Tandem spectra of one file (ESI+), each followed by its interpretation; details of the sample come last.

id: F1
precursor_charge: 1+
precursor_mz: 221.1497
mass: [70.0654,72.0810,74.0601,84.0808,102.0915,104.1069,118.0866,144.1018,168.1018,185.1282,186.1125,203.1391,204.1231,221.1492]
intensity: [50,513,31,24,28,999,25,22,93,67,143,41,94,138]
ion: ["C4H8N+ loss of C5H13NO4","C4H10N+ loss of C5H11NO4",null,null,null,"C5H14NO+ loss of C4H7NO3",null,null,"C9H14NO2+ loss of 2 H2O + NH3","C9H17N2O2+ loss of 2 H2O","C9H16NO3+ loss of H2O + NH3","C9H19N2O3+ loss of H2O","C9H18NO4+ loss of NH3","precursor"]
Interpretation: Likely formula C9H20N2O4 ([M+H]+, ion C9H21N2O4+). Class: Organooxygen compounds. A better scan would help confirm this. tR 0.2 min.
Chance of each structure for C9H20N2O4 [M+H]+: NCCCCNCC(=O)C(O)C(O)CO (in silico) (16%); 2-(4-aminobutylamino)oxane-3,4,5-triol, NCCCCNC1OCC(O)C(O)C1O (6%); something else (78%)

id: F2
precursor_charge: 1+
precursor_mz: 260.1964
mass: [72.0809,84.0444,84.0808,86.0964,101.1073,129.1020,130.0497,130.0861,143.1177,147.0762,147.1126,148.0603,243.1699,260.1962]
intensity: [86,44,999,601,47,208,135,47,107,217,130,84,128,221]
ion: ["C4H10N+ loss of C8H16N2O3","C4H6NO+ loss of C8H20N2O2","C5H10N+ loss of C7H16N2O3","C5H12N+ loss of C7H14N2O3","C5H13N2+ loss of C7H13NO3","C6H13N2O+ loss of C6H13NO2","C5H8NO3+ loss of C7H18N2","C6H12NO2+ loss of C6H14N2O","C7H15N2O+ loss of C5H11NO2","C5H11N2O3+ loss of C7H15N","C6H15N2O2+ loss of C6H11NO",null,"C12H23N2O3+ loss of NH3","precursor"]
Interpretation: Likely H-Lys-Leu-OH, CC(C)CC(NC(=O)C(N)CCCCN)C(=O)O or a close isomer (C12H25N3O3, [M+H]+). Class: Carboxylic acids and derivatives. tR 0.4 min.
Chance of each structure for C12H25N3O3 [M+H]+: Lysyl-Isoleucine, CCC(C)C(NC(=O)C(N)CCCCN)C(=O)O (9%); isoleucyl-lysine, CCC(C)C(N)C(=O)NC(CCCCN)C(=O)O (5%); H-Lys-Leu-OH, CC(C)CC(NC(=O)C(N)CCCCN)C(=O)O (5%); 6-amino-2-(2-aminohexanoylamino)hexanoic acid, CCCCC(N)C(=O)NC(CCCCN)C(=O)O (3%); something else (78%)

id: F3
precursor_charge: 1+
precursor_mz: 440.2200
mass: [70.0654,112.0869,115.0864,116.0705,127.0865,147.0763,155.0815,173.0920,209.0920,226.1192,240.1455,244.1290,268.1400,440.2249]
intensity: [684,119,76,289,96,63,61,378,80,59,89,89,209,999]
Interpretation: Small ions: 173.0920 C7H13N2O3+, 155.0815 C7H11N2O2+, 147.0763 C5H11N2O3+, 127.0865 C6H11N2O+, 116.0705 C5H10NO2+, 115.0864 C5H11N2O+, 112.0869 C5H10N3+, 70.0654 C4H8N+. No confident formula. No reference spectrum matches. tR 0.5 min.

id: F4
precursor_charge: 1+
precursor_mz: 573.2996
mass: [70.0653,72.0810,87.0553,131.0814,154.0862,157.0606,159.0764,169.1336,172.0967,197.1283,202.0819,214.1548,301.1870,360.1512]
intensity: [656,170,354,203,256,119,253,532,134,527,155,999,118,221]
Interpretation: Small ions: 172.0967 C8H14NO3+, 169.1336 C9H17N2O+, 159.0764 C6H11N2O3+, 157.0606 C6H9N2O3+, 154.0862 C8H12NO2+, 131.0814 C5H11N2O2+, 87.0553 C3H7N2O+, 72.0810 C4H10N+, 70.0653 C4H8N+. Ranked ion formulas (unconfirmed): C26H42N6NaO7+, score 0.16. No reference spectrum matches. tR 0.5 min.

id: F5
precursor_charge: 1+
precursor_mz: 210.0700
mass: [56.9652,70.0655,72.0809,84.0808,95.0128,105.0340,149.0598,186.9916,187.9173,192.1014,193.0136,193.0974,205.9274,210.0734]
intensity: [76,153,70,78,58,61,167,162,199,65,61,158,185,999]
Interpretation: Small ions: 84.0808 C5H10N+, 70.0655 C4H8N+. No confident formula. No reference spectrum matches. tR 0.7 min.

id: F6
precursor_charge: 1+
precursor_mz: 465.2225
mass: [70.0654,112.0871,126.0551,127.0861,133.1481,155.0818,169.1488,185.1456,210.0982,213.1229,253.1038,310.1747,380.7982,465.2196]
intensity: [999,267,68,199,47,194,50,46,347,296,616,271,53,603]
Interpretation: Small ions: 155.0818 C7H11N2O2+, 126.0551 C6H8NO2+, 112.0871 C5H10N3+, 70.0654 C4H8N+. No confident formula. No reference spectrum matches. tR 0.8 min.

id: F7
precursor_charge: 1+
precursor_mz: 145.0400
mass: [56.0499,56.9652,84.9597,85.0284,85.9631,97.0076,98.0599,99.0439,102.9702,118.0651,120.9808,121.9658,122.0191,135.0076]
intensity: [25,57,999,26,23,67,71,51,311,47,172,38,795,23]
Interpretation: No confident formula. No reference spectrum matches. tR 0.9 min.

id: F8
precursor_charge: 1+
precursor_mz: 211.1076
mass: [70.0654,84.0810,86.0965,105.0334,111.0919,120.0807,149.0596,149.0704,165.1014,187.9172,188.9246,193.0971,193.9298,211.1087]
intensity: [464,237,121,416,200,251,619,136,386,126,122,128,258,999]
ion: ["C4H8N+ loss of C6H7NO3","C5H10N+ loss of C5H5NO3","C5H12N+ loss of C5H3NO3","C7H5O+ loss of C3H10N2O2","C6H11N2+ loss of C4H4O3","C8H10N+ loss of C2H5NO3","C9H9O2+ loss of CH6N2O","C8H9N2O+ loss of C2H6O2","C9H13N2O+ loss of CH2O2",null,null,"C10H13N2O2+ loss of H2O",null,"precursor"]
Interpretation: Likely formula C10H14N2O3 ([M+H]+, ion C10H15N2O3+). Class: Carboxylic acids and derivatives. tR 0.9 min.
Chance of each structure for C10H14N2O3 [M+H]+: O=C(O)C1CCCN1C(=O)C1CCC=N1 (in silico) (6%); Pelopurin A, O=C1C2CCCN2C(=O)C2(O)CCCN12 (5%); something else (89%)

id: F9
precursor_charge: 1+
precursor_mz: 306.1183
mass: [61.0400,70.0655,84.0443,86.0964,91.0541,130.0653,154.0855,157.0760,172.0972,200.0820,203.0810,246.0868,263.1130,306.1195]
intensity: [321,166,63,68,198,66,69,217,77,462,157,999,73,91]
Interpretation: Small ions: 172.0972 C8H14NO3+, 91.0541 C7H7+, 86.0964 C5H12N+, 84.0443 C4H6NO+, 70.0655 C4H8N+. No confident formula. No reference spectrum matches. tR 0.9 min.

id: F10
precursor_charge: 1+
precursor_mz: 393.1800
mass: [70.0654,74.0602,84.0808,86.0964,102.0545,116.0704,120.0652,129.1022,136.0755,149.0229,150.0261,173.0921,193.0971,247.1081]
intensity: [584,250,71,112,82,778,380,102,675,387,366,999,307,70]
ion: ["C4H8N+","C3H8NO+","C5H10N+","C5H12N+","C4H8NO2+","C5H10NO2+","C4H10NO3+","C6H13N2O+","C8H10NO+","C8H5O3+",null,"C7H13N2O3+","C10H13N2O2+","C13H15N2O3+ loss of C2H14N2O3S"]
Interpretation: Ion formula probably C15H29N4O6S+. This spectrum alone may not be enough to confirm it. tR 1.0 min.

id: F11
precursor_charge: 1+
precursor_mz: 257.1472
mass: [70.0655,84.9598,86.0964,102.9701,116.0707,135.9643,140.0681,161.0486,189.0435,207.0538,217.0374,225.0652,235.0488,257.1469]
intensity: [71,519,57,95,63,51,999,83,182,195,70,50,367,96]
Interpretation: Small ions: 116.0707 C5H10NO2+, 86.0964 C5H12N+, 70.0655 C4H8N+. No confident formula. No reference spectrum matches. tR 1.7 min.

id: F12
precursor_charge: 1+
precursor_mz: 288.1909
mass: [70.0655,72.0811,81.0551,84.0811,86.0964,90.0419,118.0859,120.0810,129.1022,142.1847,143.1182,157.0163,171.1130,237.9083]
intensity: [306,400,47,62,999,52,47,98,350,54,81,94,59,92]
ion: ["C4H8N+","C4H10N+",null,"C5H10N+","C5H12N+",null,"C5H12NO2+ loss of C8H14N2O2","C8H10N+ loss of C5H16N2O4","C6H13N2O+ loss of C7H13NO3",null,"C7H15N2O+ loss of C6H11NO3",null,"C8H15N2O2+ loss of C5H11NO2",null]
Interpretation: Tentatively Ile-Gly-Val, CCC(C)C(N)C(=O)NCC(=O)NC(C(=O)O)C(C)C or a related isomer (C13H25N3O4, [M+H]+). Class: Polypeptides. tR 2.0 min.
Chance of each structure for C13H25N3O4 [M+H]+: Ile-Gly-Val, CCC(C)C(N)C(=O)NCC(=O)NC(C(=O)O)C(C)C (52%); Leu-Gly-Val, CC(C)CC(N)C(=O)NCC(=O)NC(C(=O)O)C(C)C (6%); something else (42%)

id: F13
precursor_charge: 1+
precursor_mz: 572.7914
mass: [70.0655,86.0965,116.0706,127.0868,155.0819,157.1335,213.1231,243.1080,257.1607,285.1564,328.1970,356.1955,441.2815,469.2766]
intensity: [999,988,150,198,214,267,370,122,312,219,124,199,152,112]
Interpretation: Small ions: 157.1335 C8H17N2O+, 155.0819 C7H11N2O2+, 127.0868 C6H11N2O+, 116.0706 C5H10NO2+, 86.0965 C5H12N+, 70.0655 C4H8N+. No confident formula. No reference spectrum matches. tR 2.2 min.

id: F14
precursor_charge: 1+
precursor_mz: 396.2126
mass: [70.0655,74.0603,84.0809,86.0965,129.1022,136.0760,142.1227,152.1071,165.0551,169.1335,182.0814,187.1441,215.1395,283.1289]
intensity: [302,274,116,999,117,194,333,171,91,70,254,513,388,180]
ion: ["C4H8N+","C3H8NO+","C5H10N+","C5H12N+","C6H13N2O+","C8H10NO+","C8H16NO+","C9H14NO+","C9H9O3+","C9H17N2O+","C9H12NO3+","C9H19N2O2+","C10H19N2O3+ loss of C9H11NO3","C13H19N2O5+ loss of C6H11NO"]
Interpretation: Likely formula C19H29N3O6 ([M+H]+, ion C19H30N3O6+). Class: Polypeptides. tR 2.2 min.
Chance of each structure for C19H29N3O6 [M+H]+: Thr-Leu-Tyr, CC(C)CC(NC(=O)C(N)C(C)O)C(=O)NC(Cc1ccc(O)cc1)C(=O)O (27%); Thr-Ile-Tyr, CCC(C)C(NC(=O)C(N)C(C)O)C(=O)NC(Cc1ccc(O)cc1)C(=O)O (11%); something else (62%)

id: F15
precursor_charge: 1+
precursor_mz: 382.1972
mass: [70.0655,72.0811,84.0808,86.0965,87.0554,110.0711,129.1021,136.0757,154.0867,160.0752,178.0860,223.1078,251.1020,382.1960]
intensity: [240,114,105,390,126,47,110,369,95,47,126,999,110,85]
ion: ["C4H8N+","C4H10N+","C5H10N+","C5H12N+","C3H7N2O+","C5H8N3+","C6H13N2O+","C8H10NO+","C8H12NO2+","C10H10NO+","C10H12NO2+","C11H15N2O3+ loss of C7H13NO3","C12H15N2O4+ loss of C6H13NO2","precursor"]
Interpretation: Tentatively Ser-Tyr-Ile, CCC(C)C(NC(=O)C(Cc1ccc(O)cc1)NC(=O)C(N)CO)C(=O)O or a related isomer (C18H27N3O6, [M+H]+). Class: Polypeptides. tR 2.4 min.
Chance of each structure for C18H27N3O6 [M+H]+: Ser-Tyr-Ile, CCC(C)C(NC(=O)C(Cc1ccc(O)cc1)NC(=O)C(N)CO)C(=O)O (17%); Ser-Tyr-Leu, CC(C)CC(NC(=O)C(Cc1ccc(O)cc1)NC(=O)C(N)CO)C(=O)O (13%); something else (70%)

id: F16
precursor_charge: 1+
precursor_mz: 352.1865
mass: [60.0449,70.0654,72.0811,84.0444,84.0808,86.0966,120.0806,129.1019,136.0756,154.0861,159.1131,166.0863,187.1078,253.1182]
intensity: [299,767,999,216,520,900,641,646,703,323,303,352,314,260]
ion: ["C2H6NO+","C4H8N+","C4H10N+","C4H6NO+","C5H10N+","C5H12N+","C8H10N+","C6H13N2O+","C8H10NO+","C8H12NO2+ loss of C9H14N2O3","C7H15N2O2+ loss of C10H11NO3","C9H12NO2+ loss of C8H14N2O3","C8H15N2O3+ loss of C9H11NO2","C12H17N2O4+ loss of C5H9NO"]
Interpretation: Tentatively Val-Ser-Phe, CC(C)C(N)C(=O)NC(CO)C(=O)NC(Cc1ccccc1)C(=O)O or a related isomer (C17H25N3O5, [M+H]+). Class: Polypeptides. tR 2.5 min.
Chance of each structure for C17H25N3O5 [M+H]+: Val-Ser-Phe, CC(C)C(N)C(=O)NC(CO)C(=O)NC(Cc1ccccc1)C(=O)O (66%); Ser-Val-Phe, CC(C)C(NC(=O)C(N)CO)C(=O)NC(Cc1ccccc1)C(=O)O (4%); something else (30%)

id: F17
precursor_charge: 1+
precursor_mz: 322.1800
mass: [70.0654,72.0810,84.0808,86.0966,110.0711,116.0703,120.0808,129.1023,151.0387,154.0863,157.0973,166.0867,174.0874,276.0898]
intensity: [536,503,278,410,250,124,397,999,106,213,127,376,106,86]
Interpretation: Small ions: 174.0874 C6H12N3O3+, 166.0867 C9H12NO2+, 157.0973 C7H13N2O2+, 129.1023 C6H13N2O+, 120.0808 C8H10N+, 116.0703 C5H10NO2+, 110.0711 C5H8N3+, 86.0966 C5H12N+, 84.0808 C5H10N+, 72.0810 C4H10N+, 70.0654 C4H8N+. No confident formula. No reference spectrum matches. tR 2.5 min.

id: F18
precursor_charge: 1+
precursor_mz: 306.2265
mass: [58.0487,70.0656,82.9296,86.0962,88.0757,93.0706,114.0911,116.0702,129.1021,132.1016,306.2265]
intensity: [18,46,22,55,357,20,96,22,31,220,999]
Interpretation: Ranked ion formulas (unconfirmed): C15H32NO5+, score 0.72. Under C15H32NO5+: peaks explained: 132.1016 C6H14NO2+, 116.0702 C5H10NO2+, 114.0911 C6H12NO+, 93.0706 C7H9+, 88.0757 C4H10NO+, 86.0962 C5H12N+, 70.0656 C4H8N+. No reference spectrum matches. tR 3.0 min.

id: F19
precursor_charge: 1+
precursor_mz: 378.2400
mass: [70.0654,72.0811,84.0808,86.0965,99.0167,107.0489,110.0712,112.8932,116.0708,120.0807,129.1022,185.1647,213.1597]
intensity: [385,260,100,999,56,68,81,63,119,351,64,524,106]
ion: ["C4H8N+","C4H10N+","C5H10N+","C5H12N+",null,"C7H7O+","C5H8N3+",null,"C5H10NO2+","C8H10N+","C6H13N2O+","C10H21N2O+ loss of C10H11NO3","C11H21N2O2+ loss of C9H11NO2"]
Interpretation: Tentatively Leu-Val-Phe, CC(C)CC(N)C(=O)NC(C(=O)NC(Cc1ccccc1)C(=O)O)C(C)C or a related isomer (C20H31N3O4, [M+H]+). Class: Polypeptides. tR 3.0 min.
Chance of each structure for C20H31N3O4 [M+H]+: Leu-Val-Phe, CC(C)CC(N)C(=O)NC(C(=O)NC(Cc1ccccc1)C(=O)O)C(C)C (18%); Ile-Val-Phe, CCC(C)C(N)C(=O)NC(C(=O)NC(Cc1ccccc1)C(=O)O)C(C)C (9%); Val-Ile-Phe, CCC(C)C(NC(=O)C(N)C(C)C)C(=O)NC(Cc1ccccc1)C(=O)O (3%); something else (70%)

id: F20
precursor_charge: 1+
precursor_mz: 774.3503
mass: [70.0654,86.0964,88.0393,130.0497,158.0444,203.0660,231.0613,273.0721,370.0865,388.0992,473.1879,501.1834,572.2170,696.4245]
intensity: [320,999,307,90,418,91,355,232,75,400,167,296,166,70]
ion: ["C4H8N+","C5H12N+","C3H6NO2+","C5H8NO3+","C6H8NO4+","C7H11N2O5+","C8H11N2O6+",null,null,null,null,"C20H29N4O11+",null,null]
Interpretation: Likely formula C32H51N7O15 ([M+H]+, ion C32H52N7O15+). tR 3.3 min.

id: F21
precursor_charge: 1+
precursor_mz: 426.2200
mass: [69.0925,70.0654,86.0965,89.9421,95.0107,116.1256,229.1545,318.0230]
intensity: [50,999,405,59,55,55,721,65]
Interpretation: Small ions: 86.0965 C5H12N+, 70.0654 C4H8N+. No confident formula. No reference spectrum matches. tR 3.5 min.

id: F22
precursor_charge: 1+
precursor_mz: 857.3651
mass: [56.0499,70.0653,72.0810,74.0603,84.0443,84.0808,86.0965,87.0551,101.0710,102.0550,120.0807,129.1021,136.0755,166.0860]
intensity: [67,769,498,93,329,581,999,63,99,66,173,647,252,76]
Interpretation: Small ions: 136.0755 C8H10NO+, 129.1021 C6H13N2O+, 120.0807 C8H10N+, 102.0550 C4H8NO2+, 101.0710 C4H9N2O+, 87.0551 C3H7N2O+, 86.0965 C5H12N+, 84.0808 C5H10N+, 84.0443 C4H6NO+, 74.0603 C3H8NO+, 72.0810 C4H10N+, 70.0653 C4H8N+, 56.0499 C3H6N+. No confident formula. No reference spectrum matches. tR 3.9 min.

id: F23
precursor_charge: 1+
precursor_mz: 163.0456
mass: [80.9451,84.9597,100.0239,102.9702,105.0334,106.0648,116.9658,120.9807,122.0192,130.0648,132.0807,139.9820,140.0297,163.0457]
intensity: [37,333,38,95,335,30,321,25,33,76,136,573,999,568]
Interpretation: Small ions: 130.0648 C9H8N+. No confident formula. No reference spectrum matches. tR 4.4 min.

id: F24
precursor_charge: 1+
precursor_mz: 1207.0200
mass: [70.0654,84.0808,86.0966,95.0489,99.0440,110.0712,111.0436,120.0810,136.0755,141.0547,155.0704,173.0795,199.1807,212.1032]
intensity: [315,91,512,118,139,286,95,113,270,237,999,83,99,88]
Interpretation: Small ions: 155.0704 C8H11O3+, 141.0547 C7H9O3+, 136.0755 C8H10NO+, 120.0810 C8H10N+, 110.0712 C5H8N3+, 99.0440 C5H7O2+, 95.0489 C6H7O+, 86.0966 C5H12N+, 84.0808 C5H10N+, 70.0654 C4H8N+. No confident formula. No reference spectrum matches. tR 4.6 min.

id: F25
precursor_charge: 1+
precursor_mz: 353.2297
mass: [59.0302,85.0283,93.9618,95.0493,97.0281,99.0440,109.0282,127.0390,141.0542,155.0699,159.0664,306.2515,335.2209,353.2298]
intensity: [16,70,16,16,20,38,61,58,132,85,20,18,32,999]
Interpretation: Small ions: 159.0664 C8H7N4+, 141.0542 C7H9O3+, 127.0390 C6H7O3+, 109.0282 C6H5O2+, 99.0440 C5H7O2+, 97.0281 C5H5O2+, 95.0493 C6H7O+, 85.0283 C4H5O2+. Ranked ion formulas (unconfirmed): C18H34NaO5+, score 0.25. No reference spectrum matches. tR 4.8 min.

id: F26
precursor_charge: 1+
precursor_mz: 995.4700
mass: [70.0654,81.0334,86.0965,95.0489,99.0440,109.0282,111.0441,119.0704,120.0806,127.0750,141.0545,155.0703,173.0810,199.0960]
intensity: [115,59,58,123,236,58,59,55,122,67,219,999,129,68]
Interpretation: Small ions: 155.0703 C8H11O3+, 141.0545 C7H9O3+, 127.0750 C7H11O2+, 120.0806 C8H10N+, 119.0704 C5H11O3+, 111.0441 C6H7O2+, 109.0282 C6H5O2+, 99.0440 C5H7O2+, 95.0489 C6H7O+, 86.0965 C5H12N+, 81.0334 C5H5O+, 70.0654 C4H8N+. No confident formula. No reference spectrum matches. tR 5.0 min.

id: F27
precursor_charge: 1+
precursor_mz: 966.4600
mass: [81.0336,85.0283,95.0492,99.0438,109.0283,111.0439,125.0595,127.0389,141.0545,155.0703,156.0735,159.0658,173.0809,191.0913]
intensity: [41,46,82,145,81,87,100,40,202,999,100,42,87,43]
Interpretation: Small ions: 173.0809 C8H13O4+, 155.0703 C8H11O3+, 141.0545 C7H9O3+, 125.0595 C7H9O2+, 111.0439 C6H7O2+, 109.0283 C6H5O2+, 99.0438 C5H7O2+, 95.0492 C6H7O+. No confident formula. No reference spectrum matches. tR 5.3 min.

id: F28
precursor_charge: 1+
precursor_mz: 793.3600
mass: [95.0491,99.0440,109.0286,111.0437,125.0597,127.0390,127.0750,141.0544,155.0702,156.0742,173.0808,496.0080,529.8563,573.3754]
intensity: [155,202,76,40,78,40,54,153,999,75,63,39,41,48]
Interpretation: Small ions: 173.0808 C8H13O4+, 155.0702 C8H11O3+, 141.0544 C7H9O3+, 127.0750 C7H11O2+, 125.0597 C7H9O2+, 109.0286 C6H5O2+, 99.0440 C5H7O2+, 95.0491 C6H7O+. No confident formula. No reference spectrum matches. tR 5.4 min.

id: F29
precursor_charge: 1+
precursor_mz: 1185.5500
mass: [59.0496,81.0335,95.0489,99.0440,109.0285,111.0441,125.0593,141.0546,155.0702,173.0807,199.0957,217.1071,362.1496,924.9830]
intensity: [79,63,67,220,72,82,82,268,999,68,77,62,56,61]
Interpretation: Small ions: 155.0702 C8H11O3+, 141.0546 C7H9O3+, 125.0593 C7H9O2+, 111.0441 C6H7O2+, 109.0285 C6H5O2+, 99.0440 C5H7O2+, 95.0489 C6H7O+, 81.0335 C5H5O+, 59.0496 C3H7O+. No confident formula. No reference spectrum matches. tR 6.0 min.

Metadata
Organism: Homo sapiens
MS platform: Q Exactive
Preparation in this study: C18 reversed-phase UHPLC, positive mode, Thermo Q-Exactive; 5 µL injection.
This injection: method: C18 reversed-phase, positive mode, Q Exactive; time: waking
Study: SEED - - part 1 Jan 2018
Keywords: SEED, Human
